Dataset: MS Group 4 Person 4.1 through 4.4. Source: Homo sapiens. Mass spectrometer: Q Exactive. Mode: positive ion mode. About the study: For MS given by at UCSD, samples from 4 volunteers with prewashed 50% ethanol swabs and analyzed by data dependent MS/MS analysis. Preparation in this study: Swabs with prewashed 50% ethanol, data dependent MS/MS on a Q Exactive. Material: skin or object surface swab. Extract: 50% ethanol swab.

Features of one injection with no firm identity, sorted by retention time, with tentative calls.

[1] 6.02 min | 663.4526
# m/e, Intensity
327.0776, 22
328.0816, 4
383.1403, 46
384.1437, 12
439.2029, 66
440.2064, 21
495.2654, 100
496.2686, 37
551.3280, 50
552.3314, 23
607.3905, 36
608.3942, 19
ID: Ion formula C42H64O4P+; adduct and structure open. This scan alone may not settle the call.

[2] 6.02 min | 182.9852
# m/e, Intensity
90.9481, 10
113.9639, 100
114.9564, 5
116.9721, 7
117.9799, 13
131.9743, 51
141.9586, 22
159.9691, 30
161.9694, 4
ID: Likely inorganic or metal-containing ion. Estimated probability 0.80.

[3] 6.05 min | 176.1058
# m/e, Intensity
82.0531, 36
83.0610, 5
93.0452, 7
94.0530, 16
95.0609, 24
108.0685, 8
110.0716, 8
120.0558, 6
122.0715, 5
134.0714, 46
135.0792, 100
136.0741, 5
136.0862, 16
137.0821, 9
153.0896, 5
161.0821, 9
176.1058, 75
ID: Low-mass fragments fit 134.0714 C7H8N3+, 120.0558 C6H6N3+, 110.0716 C5H8N3+. No confident formula. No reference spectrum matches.

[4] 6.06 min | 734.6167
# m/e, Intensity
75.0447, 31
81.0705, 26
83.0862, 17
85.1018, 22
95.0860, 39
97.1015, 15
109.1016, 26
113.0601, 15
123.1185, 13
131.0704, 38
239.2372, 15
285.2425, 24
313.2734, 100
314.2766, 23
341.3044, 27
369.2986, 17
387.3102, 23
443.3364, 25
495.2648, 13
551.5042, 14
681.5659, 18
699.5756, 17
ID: Low-mass fragments fit 113.0601 C6H9O2+, 109.1016 C8H13+, 97.1015 C7H13+, 95.0860 C7H11+, 85.1018 C6H13+, 83.0862 C6H11+, 81.0705 C6H9+, 75.0447 C3H7O2+. Formula candidates: C40H85N3O6P+ (score 0.17, explains 83%). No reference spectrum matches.

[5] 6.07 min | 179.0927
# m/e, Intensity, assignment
95.0608, 22, C5H7N2+ (C3H4N2O lost)
96.0561, 7, C4H6N3+ (C4H5NO lost)
97.0764, 8, C5H9N2+ (C3H2N2O lost)
110.0716, 15, C5H8N3+ (C3H3NO lost)
111.9686, 33, 
112.0873, 10, C5H10N3+ (C3HNO lost)
113.9639, 11, 
116.9721, 31, 
120.0558, 7, C6H6N3+ (C2H5NO lost)
122.0714, 7, C6H8N3+ (C2H3NO lost)
129.9790, 18, 
131.9742, 7, 
136.0869, 14, C7H10N3+ (HNCO lost)
137.0821, 100, C6H9N4+ (C2H2O lost)
138.0864, 7, 
138.1023, 12, 
139.0614, 11, C5H7N4O+ (C3H4 lost)
139.0978, 8, 
139.9633, 8, 
139.9878, 14, 
157.9738, 11, 
179.0927, 24, C8H11N4O+ (precursor)
ID: C8H11N4O+; most likely C8H10N4O as [M+H]+. No structure assigned. Estimated probability 0.82.

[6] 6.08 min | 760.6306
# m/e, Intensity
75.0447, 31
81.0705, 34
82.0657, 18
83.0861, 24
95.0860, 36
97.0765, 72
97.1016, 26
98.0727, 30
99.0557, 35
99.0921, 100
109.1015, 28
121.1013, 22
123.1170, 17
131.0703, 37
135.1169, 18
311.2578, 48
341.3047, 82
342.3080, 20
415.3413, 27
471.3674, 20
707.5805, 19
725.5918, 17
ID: Low-mass fragments fit 135.1169 C10H15+, 123.1170 C9H15+, 121.1013 C9H13+, 109.1015 C8H13+, 99.0921 C5H11N2+, 99.0557 C4H7N2O+, 97.1016 C7H13+, 97.0765 C5H9N2+, 95.0860 C7H11+, 83.0861 C6H11+, 82.0657 C5H8N+, 81.0705 C6H9+, 75.0447 C3H7O2+. No confident formula. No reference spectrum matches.

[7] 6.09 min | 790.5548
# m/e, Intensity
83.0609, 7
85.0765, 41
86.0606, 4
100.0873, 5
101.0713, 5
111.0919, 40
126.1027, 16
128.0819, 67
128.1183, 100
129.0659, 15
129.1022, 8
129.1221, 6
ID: Low-mass fragments fit 129.0659 C5H9N2O2+, 128.1183 C6H14N3+, 128.0819 C5H10N3O+, 126.1027 C6H12N3+, 111.0919 C6H11N2+, 85.0765 C4H9N2+, 83.0609 C4H7N2+. No confident formula. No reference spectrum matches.

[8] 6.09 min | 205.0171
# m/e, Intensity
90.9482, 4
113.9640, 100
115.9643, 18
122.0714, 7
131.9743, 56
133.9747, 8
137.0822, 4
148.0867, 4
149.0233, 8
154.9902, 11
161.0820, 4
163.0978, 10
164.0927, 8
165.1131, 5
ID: Reads as iron adduct ion (FeC7H9N4+). Estimated probability 0.77.

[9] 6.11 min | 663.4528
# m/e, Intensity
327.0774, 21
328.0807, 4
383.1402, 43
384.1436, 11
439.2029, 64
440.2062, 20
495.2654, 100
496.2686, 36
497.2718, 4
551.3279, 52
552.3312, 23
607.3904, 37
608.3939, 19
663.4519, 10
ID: Ion formula C42H64O4P+; adduct and structure open. This scan alone may not settle the call.

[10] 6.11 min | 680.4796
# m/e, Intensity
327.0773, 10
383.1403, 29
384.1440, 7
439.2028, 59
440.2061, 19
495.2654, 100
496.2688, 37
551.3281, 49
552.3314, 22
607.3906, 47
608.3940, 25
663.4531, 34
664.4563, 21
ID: Ion formula probably C42H67NO4P+. This scan alone may not settle the call.

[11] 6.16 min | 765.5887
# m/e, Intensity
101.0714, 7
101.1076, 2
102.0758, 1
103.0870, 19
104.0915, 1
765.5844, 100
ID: Low-mass fragments fit 103.0870 C4H11N2O+, 101.1076 C5H13N2+, 101.0714 C4H9N2O+. No confident formula. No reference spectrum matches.

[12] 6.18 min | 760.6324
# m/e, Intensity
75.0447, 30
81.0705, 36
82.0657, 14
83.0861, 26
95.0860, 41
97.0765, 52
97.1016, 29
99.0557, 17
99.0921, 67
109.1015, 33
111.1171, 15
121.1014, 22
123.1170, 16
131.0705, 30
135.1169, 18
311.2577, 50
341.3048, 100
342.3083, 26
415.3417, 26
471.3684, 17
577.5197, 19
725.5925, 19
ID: Low-mass fragments fit 135.1169 C10H15+, 131.0705 C6H11O3+, 123.1170 C9H15+, 121.1014 C9H13+, 111.1171 C8H15+, 109.1015 C8H13+, 99.0921 C5H11N2+, 99.0557 C4H7N2O+, 97.1016 C7H13+, 97.0765 C5H9N2+, 95.0860 C7H11+, 83.0861 C6H11+, 82.0657 C5H8N+, 81.0705 C6H9+, 75.0447 C3H7O2+. No confident formula. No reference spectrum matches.

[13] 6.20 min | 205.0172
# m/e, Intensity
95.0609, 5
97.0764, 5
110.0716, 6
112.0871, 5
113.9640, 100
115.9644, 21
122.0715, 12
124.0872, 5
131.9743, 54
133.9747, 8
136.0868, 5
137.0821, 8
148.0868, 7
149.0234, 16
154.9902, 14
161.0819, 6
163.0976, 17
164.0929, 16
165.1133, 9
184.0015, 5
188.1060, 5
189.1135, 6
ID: Reads as iron adduct ion (FeC7H9N4+). Estimated probability 0.77.

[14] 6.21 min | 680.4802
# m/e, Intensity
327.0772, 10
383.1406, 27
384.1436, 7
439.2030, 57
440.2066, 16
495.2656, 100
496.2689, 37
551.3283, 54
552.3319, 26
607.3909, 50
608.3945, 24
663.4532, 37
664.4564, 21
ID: Ion formula C42H67NO4P+; adduct and structure open.

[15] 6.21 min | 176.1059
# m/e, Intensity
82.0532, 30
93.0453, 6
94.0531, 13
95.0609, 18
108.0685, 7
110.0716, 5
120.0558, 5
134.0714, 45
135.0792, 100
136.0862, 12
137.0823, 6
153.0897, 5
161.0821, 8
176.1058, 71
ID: Low-mass fragments fit 134.0714 C7H8N3+, 120.0558 C6H6N3+, 110.0716 C5H8N3+. No confident formula. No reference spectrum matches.
